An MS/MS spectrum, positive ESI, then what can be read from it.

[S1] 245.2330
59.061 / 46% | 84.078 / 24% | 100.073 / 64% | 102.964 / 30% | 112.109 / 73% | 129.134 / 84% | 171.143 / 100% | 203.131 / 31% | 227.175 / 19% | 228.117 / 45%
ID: Small ions: 59.061 C2H7N2+. Formula: undetermined. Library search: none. Retention time: 20 s.

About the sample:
Sample metadata: method: positive mode QTOF lipidomics; run type: pooled QC
Data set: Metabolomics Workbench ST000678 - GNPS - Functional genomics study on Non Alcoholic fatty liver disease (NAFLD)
